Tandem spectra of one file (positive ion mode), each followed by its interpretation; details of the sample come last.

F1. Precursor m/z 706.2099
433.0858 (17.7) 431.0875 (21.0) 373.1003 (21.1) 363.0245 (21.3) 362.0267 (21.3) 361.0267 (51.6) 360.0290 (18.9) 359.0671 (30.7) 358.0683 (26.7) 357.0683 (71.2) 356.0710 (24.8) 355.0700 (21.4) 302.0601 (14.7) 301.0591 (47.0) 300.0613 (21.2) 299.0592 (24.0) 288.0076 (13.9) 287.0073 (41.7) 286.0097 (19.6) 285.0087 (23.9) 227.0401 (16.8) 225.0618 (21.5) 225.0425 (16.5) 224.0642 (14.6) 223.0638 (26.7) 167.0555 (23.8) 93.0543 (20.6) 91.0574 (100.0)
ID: Fragments with one fitting formula: 93.0543 C3H9O3+. Elutes at 719 s.

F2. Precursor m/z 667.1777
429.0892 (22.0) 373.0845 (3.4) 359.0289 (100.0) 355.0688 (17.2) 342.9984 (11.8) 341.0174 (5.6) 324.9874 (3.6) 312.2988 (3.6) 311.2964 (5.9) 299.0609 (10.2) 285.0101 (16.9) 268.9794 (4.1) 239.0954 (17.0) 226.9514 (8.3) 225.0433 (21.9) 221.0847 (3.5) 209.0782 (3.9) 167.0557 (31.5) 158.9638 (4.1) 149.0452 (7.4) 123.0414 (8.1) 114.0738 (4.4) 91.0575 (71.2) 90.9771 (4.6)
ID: Reads as siloxane background ion. Elutes at 719 s.

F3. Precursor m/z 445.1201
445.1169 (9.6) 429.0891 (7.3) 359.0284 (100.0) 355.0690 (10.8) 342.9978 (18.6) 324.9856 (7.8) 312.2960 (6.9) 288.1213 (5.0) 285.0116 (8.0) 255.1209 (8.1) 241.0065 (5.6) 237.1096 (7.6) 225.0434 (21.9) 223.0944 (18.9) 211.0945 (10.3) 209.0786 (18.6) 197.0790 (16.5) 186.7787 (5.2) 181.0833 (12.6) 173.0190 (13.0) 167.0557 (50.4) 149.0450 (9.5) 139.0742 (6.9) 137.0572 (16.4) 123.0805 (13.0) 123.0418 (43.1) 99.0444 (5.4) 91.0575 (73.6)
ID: Ion formula probably C20H26KN2O5S+. Elutes at 720 s.

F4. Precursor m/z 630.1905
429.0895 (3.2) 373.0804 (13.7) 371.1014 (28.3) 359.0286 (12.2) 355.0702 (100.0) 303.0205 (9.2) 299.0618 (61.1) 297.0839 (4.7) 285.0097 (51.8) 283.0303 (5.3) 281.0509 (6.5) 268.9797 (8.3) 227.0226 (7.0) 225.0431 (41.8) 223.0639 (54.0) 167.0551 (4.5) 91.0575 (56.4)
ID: Reads as siloxane background ion. Elutes at 725 s.

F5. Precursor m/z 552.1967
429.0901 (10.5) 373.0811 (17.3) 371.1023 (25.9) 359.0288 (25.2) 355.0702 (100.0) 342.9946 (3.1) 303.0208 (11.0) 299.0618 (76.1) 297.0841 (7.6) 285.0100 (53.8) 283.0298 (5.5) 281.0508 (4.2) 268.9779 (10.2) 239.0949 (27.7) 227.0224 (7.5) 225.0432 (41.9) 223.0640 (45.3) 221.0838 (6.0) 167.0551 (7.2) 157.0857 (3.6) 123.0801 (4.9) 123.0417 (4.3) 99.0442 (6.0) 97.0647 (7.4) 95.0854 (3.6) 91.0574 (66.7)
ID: Reads as siloxane background ion. Elutes at 740 s.

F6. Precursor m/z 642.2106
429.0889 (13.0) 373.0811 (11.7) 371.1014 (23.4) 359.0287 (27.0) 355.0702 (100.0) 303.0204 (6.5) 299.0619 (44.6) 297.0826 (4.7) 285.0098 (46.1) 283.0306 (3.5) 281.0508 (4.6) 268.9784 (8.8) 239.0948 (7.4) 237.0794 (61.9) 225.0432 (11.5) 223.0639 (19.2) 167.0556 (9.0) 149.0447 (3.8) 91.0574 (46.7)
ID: Reads as siloxane background ion. Elutes at 742 s.

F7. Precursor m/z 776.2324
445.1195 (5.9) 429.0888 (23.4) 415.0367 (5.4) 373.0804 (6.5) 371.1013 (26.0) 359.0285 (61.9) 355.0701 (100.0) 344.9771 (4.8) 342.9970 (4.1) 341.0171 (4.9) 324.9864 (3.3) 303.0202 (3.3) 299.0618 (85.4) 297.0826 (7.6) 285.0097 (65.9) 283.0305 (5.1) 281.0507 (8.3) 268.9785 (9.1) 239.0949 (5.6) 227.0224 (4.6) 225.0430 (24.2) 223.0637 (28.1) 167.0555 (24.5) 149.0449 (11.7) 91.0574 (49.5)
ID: Reads as siloxane background ion. Elutes at 758 s.

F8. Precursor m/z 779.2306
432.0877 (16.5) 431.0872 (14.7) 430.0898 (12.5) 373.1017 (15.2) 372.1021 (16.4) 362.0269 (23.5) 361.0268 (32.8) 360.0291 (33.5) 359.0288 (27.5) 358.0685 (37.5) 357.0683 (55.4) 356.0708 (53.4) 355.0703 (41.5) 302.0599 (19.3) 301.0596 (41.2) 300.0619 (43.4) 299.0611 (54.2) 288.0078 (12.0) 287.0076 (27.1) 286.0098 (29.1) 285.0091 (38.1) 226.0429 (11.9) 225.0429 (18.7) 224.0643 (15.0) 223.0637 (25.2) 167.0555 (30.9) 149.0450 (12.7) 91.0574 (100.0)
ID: Fragments with one fitting formula: 149.0450 C5H9O5+. Elutes at 758 s.

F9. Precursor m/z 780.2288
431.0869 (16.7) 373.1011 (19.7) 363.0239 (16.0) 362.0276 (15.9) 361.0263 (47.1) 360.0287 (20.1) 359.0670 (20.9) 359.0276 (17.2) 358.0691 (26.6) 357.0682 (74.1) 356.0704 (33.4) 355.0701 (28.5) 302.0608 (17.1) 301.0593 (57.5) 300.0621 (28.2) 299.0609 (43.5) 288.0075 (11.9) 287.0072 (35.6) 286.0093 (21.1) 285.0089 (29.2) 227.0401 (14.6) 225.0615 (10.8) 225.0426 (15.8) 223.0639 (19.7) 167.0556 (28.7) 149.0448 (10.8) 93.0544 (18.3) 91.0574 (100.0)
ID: Fragments with one fitting formula: 149.0448 C5H9O5+, 93.0544 C3H9O3+. Elutes at 759 s.

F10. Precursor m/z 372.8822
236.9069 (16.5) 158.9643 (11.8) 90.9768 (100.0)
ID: Reads as inorganic or metal-containing ion. Elutes at 788 s.

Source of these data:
Organism listed for the study: Coral
Instrument: Q Exactive
Study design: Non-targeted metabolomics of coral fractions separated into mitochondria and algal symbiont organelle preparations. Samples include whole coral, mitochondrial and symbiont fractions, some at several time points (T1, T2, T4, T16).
Project: Coral Organelles
